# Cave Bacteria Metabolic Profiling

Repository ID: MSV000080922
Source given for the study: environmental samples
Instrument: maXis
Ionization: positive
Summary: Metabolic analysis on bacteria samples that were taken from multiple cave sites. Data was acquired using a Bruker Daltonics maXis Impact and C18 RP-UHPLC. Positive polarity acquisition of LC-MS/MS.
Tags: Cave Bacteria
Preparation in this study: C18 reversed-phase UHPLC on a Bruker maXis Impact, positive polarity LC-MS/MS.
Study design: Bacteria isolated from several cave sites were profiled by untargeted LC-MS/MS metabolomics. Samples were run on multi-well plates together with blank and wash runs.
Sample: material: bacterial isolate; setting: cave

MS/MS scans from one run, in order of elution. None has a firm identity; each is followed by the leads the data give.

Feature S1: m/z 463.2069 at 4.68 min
[129.099,196]
[132.042,181]
[136.069,176]
[156.080,167] (C11H10N+)
[158.058,263]
[188.080,200]
[195.056,285] (C12H7N2O+)
[227.119,207] (C14H15N2O+)
[237.129,216]
[261.122,199] (C14H17N2O3+)
[280.143,1000]
[288.123,181]
[304.110,179]
[308.140,260] (C18H18N3O2+)
What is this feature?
Best ion formula, uncertain: C24H27N6O4+. This scan alone may not settle the call. Estimated probability 0.72.

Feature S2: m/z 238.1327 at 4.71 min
[117.058,113]
[121.076,1000] (C7H9N2+)
[122.077,223]
[130.063,237]
[139.084,125]
[146.085,123]
[156.068,104]
[179.061,339] (C12H7N2+)
[206.069,190]
[207.085,170]
[222.112,145]
[224.090,162]
[225.030,142]
[226.039,104]
Identity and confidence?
Ion C15H16N3+, likely [M+H]+ of C15H15N3; structure open. Likely class: Indoles and derivatives. This scan alone may not settle the call. Estimated probability 0.91.

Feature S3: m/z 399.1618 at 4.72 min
[110.067,93]
[115.960,151]
[133.969,156]
[195.061,172] (C8H12NaO4+)
[196.067,93]
[199.090,91]
[209.078,604]
[213.074,595]
[241.094,97] (C8H17O8+)
[295.116,800]
[296.115,98]
[299.108,382] (C12H20NaO7+)
[300.112,106]
[399.162,1000] (C17H28NaO9+ precursor)
What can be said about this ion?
Ion C17H28NaO9+, likely [M+Na]+ of C17H28O9; structure open. Likely class: Carboxylic acids and derivatives. This scan alone may not settle the call. Estimated probability 0.84.
Ranked candidates for C17H28O9 [M+Na]+: COC(=O)CC(C)OC(=O)CC(C)OC(=O)CC(C)OC(=O)CC(C)O (in silico), p=0.16 | none of these, p=0.84

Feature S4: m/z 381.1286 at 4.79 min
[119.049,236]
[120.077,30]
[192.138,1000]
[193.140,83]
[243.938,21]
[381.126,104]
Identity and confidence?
Best ion formula, uncertain: C20H22NaO6+. This ion alone may not settle the call. Much of the strong signal is not assigned to this ion.

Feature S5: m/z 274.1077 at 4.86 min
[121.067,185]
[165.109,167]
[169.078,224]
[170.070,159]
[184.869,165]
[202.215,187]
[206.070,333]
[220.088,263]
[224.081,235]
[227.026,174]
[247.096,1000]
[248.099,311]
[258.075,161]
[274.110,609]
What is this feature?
Best ion formula, uncertain: C16H12N5+. This scan alone may not settle the call. Much of the strong signal is not assigned to this ion.

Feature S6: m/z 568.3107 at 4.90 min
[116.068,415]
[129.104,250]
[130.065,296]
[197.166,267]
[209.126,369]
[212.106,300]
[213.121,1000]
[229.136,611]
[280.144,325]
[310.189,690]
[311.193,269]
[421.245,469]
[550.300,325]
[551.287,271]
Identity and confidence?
Precursor loses NH3 to 551.287, H2O to 550.300.

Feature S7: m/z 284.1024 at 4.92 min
[140.050,144] (C10H6N+)
[167.060,1000] (C11H7N2+)
[168.062,152]
[185.071,715] (C11H9N2O+)
[186.074,112]
[195.055,137] (C12H7N2O+)
[196.061,26]
[213.065,134] (C12H9N2O2+)
[214.066,29]
[238.096,221] (C14H12N3O+)
[239.098,52]
Best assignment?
Tentatively 2-(9H-pyrido[3,4-b]indole-3-carbonylamino)propanoic acid, CC(NC(=O)c1cc2c(cn1)[nH]c1ccccc12)C(=O)O (C15H13N3O3, [M+H]+). Likely class: Indoles and derivatives. Estimated probability 0.51.
Ranked candidates for C15H13N3O3 [M+H]+: 2-(9H-pyrido[3,4-b]indole-3-carbonylamino)propanoic acid, CC(NC(=O)c1cc2c(cn1)[nH]c1ccccc12)C(=O)O, p=0.51 | CC(NC(=O)c1nccc2c1[nH]c1ccccc12)C(=O)O (in silico), p=0.08 | none of these, p=0.41

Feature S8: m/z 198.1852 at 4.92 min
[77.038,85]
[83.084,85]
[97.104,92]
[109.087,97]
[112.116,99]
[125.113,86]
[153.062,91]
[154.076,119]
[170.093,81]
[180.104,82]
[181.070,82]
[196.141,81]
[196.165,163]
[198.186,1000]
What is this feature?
Best ion formula, uncertain: C12H24NO+.

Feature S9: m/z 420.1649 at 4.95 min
[146.035,171] (C7H4N3O+)
[164.047,274]
[175.061,360] (C8H7N4O+)
[229.108,201] (C12H13N4O+)
[231.123,1000] (C12H15N4O+)
[232.124,107]
[257.103,185] (C13H13N4O2+)
[261.076,369] (C15H9N4O+)
[262.074,111] (C14H8N5O+)
[275.116,179]
[303.105,202]
[374.158,467] (C21H20N5O2+)
[375.162,108]
[420.169,111] (C22H22N5O4+ precursor)
Which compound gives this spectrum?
Ion C22H22N5O4+, likely [M+H]+ of C22H21N5O4; structure open. Estimated probability 0.81.

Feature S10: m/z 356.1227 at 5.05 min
[120.080,202] (C8H10N+)
[167.059,371] (C11H7N2+)
[185.070,929] (C11H9N2O+)
[195.055,773] (C12H7N2O+)
[211.050,173] (C12H7N2O2+)
[213.066,407] (C12H9N2O2+)
[214.065,178]
[229.054,211]
[264.111,318]
[265.110,179]
[292.107,1000] (C17H14N3O2+)
[293.109,283]
[310.117,818] (C17H16N3O3+)
[326.232,196]
Identity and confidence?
Ion C18H18N3O5+, likely [M+H]+ of C18H17N3O5; structure open. Estimated probability 0.88.
Ranked candidates for C18H17N3O5 [M+H]+: CC(C)C(NC(=O)c1nc(C(=O)O)cc2c1[nH]c1ccccc12)C(=O)O (in silico), p=0.21 | none of these, p=0.79

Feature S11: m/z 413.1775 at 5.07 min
[185.072,371] (C11H9N2O+)
[195.055,161] (C12H7N2O+)
[209.079,191]
[213.068,363]
[223.090,251]
[252.074,1000]
[266.128,468] (C16H16N3O+)
[267.128,164]
[268.107,759] (C15H14N3O2+)
[269.114,166] (C12H17N2O5+)
[278.099,177] (C14H16NO5+)
[296.103,140] (C16H14N3O3+)
[309.128,364]
[413.177,266]
What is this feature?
[M+H]+ of C21H24N4O5; a weak lead is CC(C)C(NC(=O)c1cc2c(cn1)[nH]c1ccccc12)C(=O)NC(C(=O)O)C(C)O or something close to it. This scan alone may not settle the call. Estimated probability 0.68.
Ranked candidates for C21H24N4O5 [M+H]+: CC(C)C(NC(=O)c1cc2c(cn1)[nH]c1ccccc12)C(=O)NC(C(=O)O)C(C)O, p=0.68 | none of these, p=0.32

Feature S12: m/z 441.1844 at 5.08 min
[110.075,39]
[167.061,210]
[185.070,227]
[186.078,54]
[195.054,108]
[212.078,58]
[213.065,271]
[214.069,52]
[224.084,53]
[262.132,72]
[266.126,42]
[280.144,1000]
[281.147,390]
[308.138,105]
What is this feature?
Formula candidates: C24H29N2O4S+ (97% of fragment height).

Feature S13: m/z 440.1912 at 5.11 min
[101.115,81]
[110.068,87]
[167.059,236] (C11H7N2+)
[185.071,326] (C11H9N2O+)
[195.058,198] (C12H7N2O+)
[200.083,81]
[212.083,102]
[213.064,127]
[224.087,103]
[280.143,1000]
[281.146,235]
[282.081,108] (C10H12N5O5+)
[308.139,245]
[341.244,105]
Annotation?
Ion C22H26N5O5+, likely [M+H]+ of C22H25N5O5; structure open. This scan alone may not settle the call. Estimated probability 0.72.
Ranked candidates for C22H25N5O5 [M+H]+: CC(C)CC(NC(=O)c1cc2c(cn1)[nH]c1ccccc12)C(=O)NC(CC(N)=O)C(=O)O (in silico), p=0.13 | none of these, p=0.87

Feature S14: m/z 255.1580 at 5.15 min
[105.070,247] (C8H9+)
[109.102,1000] (C8H13+)
[111.082,406] (C7H11O+)
[123.116,185] (C9H15+)
[135.080,290] (C9H11O+)
[137.096,266] (C9H13O+)
[139.073,220]
[149.131,594] (C11H17+)
[151.144,198]
[153.090,190] (C9H13O2+)
[167.144,212] (C11H19O+)
[177.124,261]
[195.137,675] (C12H19O2+)
[237.070,201]
Best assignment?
Best ion formula, uncertain: C14H23O4+. Estimated probability 0.57.

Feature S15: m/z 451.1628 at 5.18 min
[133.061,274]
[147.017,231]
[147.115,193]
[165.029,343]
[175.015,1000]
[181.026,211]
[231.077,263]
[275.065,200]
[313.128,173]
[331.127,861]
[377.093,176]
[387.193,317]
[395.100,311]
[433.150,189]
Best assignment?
Precursor loses H2O to 433.150, C4H8 to 395.100.
